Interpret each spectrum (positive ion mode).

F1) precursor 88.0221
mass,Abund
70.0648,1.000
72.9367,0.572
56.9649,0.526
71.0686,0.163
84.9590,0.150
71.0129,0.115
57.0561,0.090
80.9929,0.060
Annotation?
Formula: undetermined. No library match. Retention time: 1.3 min.

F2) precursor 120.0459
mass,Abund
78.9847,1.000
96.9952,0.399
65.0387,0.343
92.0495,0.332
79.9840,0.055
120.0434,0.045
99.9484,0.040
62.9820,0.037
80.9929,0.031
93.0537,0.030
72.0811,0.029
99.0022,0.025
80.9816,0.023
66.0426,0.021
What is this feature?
Small ions: 92.0495 C6H6N+, 65.0387 C5H5+. Formula: undetermined. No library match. Retention time: 1.6 min.

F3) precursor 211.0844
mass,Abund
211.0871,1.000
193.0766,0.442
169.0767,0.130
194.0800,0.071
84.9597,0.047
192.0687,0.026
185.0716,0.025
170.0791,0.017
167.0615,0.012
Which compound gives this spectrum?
[M+H]+ of C13H10N2O; a weak lead is 1-acetyl beta carboline, CC(=O)c1nccc2c1[nH]c1ccccc12 or something close to it. Retention time: 1.7 min.
Possible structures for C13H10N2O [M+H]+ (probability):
  35% 1-acetyl beta carboline, CC(=O)c1nccc2c1[nH]c1ccccc12
  7% 1-perimidin-4-ylideneethanol, CC(O)=c1ccc2cccc3ncnc1c23
  58% something else
Assigned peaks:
  169.0767 = C11H9N2+ (C2H2O lost)
  185.0716 = C11H9N2O+ (C2H2 lost)
  193.0766 = C13H9N2+ (H2O lost)
  211.0871 = C13H11N2O+ (precursor)

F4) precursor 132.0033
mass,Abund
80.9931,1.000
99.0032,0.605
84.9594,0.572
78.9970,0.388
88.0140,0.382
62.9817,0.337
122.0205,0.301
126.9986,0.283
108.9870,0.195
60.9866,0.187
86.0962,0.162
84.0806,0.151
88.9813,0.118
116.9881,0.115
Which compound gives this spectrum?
Reads as metal adduct ion. Retention time: 1.8 min.

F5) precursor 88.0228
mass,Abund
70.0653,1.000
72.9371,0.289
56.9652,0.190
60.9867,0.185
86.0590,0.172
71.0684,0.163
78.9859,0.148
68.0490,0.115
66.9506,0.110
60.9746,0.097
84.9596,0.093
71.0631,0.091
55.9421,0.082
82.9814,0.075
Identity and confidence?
Formula: undetermined. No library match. Retention time: 1.9 min.

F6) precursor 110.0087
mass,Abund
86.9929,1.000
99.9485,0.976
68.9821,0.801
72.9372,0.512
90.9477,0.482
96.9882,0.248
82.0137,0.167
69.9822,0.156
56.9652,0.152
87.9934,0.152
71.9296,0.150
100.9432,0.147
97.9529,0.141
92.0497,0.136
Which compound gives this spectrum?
Likely magnesium adduct ion: MgC3H4NO2+. This scan alone may not settle the call. Retention time: 2.0 min.

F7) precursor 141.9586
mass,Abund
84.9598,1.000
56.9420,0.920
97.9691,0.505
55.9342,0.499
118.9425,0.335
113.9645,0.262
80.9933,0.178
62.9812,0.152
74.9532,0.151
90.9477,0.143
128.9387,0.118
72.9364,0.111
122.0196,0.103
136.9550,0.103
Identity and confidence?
Reads as inorganic or metal-containing ion. Retention time: 2.0 min.

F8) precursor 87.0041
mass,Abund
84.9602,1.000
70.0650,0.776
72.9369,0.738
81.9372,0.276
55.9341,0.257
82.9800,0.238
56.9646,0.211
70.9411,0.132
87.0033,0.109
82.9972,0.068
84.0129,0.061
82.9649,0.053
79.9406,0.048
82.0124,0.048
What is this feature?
Reads as inorganic or metal-containing ion. Retention time: 2.1 min.

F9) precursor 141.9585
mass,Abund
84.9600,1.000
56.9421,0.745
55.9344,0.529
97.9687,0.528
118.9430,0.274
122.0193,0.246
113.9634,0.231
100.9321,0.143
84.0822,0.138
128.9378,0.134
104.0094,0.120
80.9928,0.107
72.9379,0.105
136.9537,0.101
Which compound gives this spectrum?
Reads as inorganic or metal-containing ion. Retention time: 2.1 min.

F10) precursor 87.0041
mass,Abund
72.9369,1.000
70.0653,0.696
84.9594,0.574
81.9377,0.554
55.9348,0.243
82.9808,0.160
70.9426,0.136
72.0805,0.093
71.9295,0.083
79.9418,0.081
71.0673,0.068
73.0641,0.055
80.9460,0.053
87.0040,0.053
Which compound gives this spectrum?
Reads as inorganic or metal-containing ion. Retention time: 2.1 min.

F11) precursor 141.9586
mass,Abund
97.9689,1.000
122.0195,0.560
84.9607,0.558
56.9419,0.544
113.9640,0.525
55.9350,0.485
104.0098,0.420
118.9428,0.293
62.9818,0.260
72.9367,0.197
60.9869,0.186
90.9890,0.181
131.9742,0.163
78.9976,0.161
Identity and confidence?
Reads as inorganic or metal-containing ion. Retention time: 2.1 min.

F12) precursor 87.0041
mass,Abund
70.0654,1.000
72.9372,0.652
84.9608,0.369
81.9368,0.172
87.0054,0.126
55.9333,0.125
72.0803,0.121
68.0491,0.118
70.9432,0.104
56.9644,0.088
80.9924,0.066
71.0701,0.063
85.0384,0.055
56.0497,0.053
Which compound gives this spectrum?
Reads as inorganic or metal-containing ion. Retention time: 2.1 min.

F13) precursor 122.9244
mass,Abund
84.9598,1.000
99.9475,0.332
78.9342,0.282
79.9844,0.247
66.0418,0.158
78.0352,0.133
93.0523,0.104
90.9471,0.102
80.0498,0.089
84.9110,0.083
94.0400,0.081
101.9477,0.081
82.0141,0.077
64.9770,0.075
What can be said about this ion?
Precursor loses CO2 to 78.9342. Formula: undetermined. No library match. Retention time: 2.2 min.

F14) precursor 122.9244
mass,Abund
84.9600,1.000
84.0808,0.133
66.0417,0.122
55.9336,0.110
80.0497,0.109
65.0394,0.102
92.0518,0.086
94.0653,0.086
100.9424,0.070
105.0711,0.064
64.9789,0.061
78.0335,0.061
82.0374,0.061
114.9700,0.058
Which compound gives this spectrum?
Formula: undetermined. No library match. Retention time: 2.3 min.

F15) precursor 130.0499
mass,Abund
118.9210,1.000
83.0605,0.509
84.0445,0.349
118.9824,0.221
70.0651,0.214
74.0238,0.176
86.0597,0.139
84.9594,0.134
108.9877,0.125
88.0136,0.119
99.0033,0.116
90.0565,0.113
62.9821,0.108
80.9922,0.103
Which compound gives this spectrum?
Tentative composition C5H8NO3+. This scan alone may not settle the call. Much of the strong signal is not assigned to this ion. Retention time: 2.4 min.

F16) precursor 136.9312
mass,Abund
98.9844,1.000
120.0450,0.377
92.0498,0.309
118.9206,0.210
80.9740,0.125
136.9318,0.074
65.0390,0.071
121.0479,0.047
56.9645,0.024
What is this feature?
Precursor loses H2O to 118.9206. Formula: undetermined. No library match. Retention time: 2.4 min.

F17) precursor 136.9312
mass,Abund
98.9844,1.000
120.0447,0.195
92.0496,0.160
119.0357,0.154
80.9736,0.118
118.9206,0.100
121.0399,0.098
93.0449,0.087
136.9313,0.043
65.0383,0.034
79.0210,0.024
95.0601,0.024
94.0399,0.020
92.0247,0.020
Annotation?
Formula: undetermined. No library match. Retention time: 2.4 min.

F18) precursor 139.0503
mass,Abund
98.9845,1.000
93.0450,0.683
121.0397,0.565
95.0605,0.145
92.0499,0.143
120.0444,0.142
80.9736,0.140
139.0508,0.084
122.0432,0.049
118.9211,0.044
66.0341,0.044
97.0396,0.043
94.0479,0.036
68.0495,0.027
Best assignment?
Tentative composition C6H7N2O2+. The call may need more than this one scan. Retention time: 2.5 min.

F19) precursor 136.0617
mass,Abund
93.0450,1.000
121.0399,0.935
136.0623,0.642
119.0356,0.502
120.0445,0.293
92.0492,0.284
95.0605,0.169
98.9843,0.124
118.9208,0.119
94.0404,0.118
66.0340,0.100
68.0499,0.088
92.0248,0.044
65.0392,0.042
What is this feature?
The ion is C5H6N5+. This scan alone may not settle the call. Retention time: 2.5 min.

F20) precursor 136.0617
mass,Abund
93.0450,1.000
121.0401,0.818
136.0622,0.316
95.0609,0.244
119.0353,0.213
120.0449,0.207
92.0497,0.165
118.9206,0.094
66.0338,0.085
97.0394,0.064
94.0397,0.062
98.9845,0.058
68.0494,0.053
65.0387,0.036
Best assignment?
The ion is C5H6N5+. Retention time: 2.5 min.

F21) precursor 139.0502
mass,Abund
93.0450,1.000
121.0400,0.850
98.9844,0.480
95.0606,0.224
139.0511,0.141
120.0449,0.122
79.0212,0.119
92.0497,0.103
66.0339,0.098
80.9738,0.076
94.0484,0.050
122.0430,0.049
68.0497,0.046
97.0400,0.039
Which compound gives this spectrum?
Likely Urocanic acid, O=C(O)C=Cc1cnc[nH]1 (C6H6N2O2, [M+H]+). Class: Azoles. Retention time: 2.5 min.
Possible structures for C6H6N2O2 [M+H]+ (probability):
  85% Urocanic acid, O=C(O)C=Cc1cnc[nH]1
  15% something else
Assigned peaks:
  66.0339 = C4H4N+ (C2H3NO2 lost)
  68.0497 = C4H6N+ (C2HNO2 lost)
  93.0450 = C5H5N2+ (CH2O2 lost)
  95.0606 = C5H7N2+ (CO2 lost)
  121.0400 = C6H5N2O+ (H2O lost)
  139.0511 = C6H7N2O2+ (precursor)

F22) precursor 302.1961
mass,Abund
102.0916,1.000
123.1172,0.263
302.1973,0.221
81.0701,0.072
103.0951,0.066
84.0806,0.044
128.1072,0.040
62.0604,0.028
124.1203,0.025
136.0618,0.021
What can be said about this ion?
[M+H]+ of C15H27NO5; a weak lead is CC1(C)CC(OC(=O)CCC(=O)O)CC(C)(C)N1CCO or something close to it. Retention time: 2.5 min.
Possible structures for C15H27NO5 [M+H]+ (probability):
  38% CC1(C)CC(OC(=O)CCC(=O)O)CC(C)(C)N1CCO
  5% CC1(C)CC(O)CC(C)(C)N1CCOC(=O)CCC(=O)O
  4% CCON1C(C)(C)CC(OC(=O)CCC(=O)O)CC1(C)C
  3% CC(O)N1C(C)(C)CC(OC(=O)CCC(=O)O)CC1(C)C
  50% something else
Assigned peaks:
  81.0701 = C6H9+
  84.0806 = C5H10N+
  102.0916 = C5H12NO+
  123.1172 = C9H15+
  128.1072 = C7H14NO+
  302.1973 = C15H28NO5+ (precursor)

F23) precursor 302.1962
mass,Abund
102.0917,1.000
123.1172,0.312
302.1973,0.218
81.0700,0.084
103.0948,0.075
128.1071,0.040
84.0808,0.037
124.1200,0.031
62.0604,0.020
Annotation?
[M+H]+ of C15H27NO5; a weak lead is CC1(C)CC(OC(=O)CCC(=O)O)CC(C)(C)N1CCO or something close to it. Retention time: 2.6 min.
Possible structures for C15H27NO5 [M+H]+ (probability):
  38% CC1(C)CC(OC(=O)CCC(=O)O)CC(C)(C)N1CCO
  5% CC1(C)CC(O)CC(C)(C)N1CCOC(=O)CCC(=O)O
  4% CCON1C(C)(C)CC(OC(=O)CCC(=O)O)CC1(C)C
  3% CC(O)N1C(C)(C)CC(OC(=O)CCC(=O)O)CC1(C)C
  50% something else
Assigned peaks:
  81.0700 = C6H9+
  102.0917 = C5H12NO+
  123.1172 = C9H15+
  128.1071 = C7H14NO+
  302.1973 = C15H28NO5+ (precursor)

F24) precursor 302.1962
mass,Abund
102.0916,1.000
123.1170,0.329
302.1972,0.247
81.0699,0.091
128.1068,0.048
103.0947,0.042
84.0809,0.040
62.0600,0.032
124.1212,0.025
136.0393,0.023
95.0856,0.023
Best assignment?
[M+H]+ of C15H27NO5; a weak lead is CC1(C)CC(OC(=O)CCC(=O)O)CC(C)(C)N1CCO or something close to it. Retention time: 2.6 min.
Possible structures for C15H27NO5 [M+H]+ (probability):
  38% CC1(C)CC(OC(=O)CCC(=O)O)CC(C)(C)N1CCO
  5% CC1(C)CC(O)CC(C)(C)N1CCOC(=O)CCC(=O)O
  4% CCON1C(C)(C)CC(OC(=O)CCC(=O)O)CC1(C)C
  3% CC(O)N1C(C)(C)CC(OC(=O)CCC(=O)O)CC1(C)C
  50% something else
Assigned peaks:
  81.0699 = C6H9+
  102.0916 = C5H12NO+
  123.1170 = C9H15+
  128.1068 = C7H14NO+
  302.1972 = C15H28NO5+ (precursor)

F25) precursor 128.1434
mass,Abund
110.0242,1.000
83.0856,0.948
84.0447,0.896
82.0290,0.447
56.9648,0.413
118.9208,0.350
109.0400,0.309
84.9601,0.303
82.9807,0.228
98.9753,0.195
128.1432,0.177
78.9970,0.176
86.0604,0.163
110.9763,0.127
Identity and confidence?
The ion is C8H18N+. Much of the strong signal is not assigned to this ion. Retention time: 2.6 min.

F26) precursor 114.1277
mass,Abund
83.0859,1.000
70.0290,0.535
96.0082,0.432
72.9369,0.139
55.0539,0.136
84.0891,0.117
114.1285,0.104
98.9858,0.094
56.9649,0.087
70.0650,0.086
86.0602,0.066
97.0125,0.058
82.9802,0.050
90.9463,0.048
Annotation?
The ion is C7H16N+. Retention time: 2.6 min.

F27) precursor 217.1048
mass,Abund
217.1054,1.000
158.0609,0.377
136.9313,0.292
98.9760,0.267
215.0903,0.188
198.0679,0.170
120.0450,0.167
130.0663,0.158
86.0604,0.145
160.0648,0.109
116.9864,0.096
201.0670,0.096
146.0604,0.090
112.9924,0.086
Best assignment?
Small ions: 86.0604 C4H8NO+. Formula: undetermined. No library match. Retention time: 2.7 min.

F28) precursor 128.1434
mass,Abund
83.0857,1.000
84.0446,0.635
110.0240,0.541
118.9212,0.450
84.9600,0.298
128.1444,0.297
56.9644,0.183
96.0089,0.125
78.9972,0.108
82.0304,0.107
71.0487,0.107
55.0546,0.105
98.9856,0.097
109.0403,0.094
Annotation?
The ion is C8H18N+. Much of the strong signal is not assigned to this ion. Retention time: 2.7 min.

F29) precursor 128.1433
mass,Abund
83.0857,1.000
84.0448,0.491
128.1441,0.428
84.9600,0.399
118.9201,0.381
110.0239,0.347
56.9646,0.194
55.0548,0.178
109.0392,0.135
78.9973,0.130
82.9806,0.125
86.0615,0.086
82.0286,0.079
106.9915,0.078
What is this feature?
The ion is C8H18N+. Much of the strong signal is not assigned to this ion. Retention time: 2.7 min.

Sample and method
Organism or sample type: Pseudomonas aurantiaca
MS platform: maXis
Preparation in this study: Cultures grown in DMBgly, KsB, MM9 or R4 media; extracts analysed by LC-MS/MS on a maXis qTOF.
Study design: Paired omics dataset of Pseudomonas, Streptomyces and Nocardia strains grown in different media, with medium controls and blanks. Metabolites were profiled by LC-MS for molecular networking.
Run details: strain: PB-St2
Title: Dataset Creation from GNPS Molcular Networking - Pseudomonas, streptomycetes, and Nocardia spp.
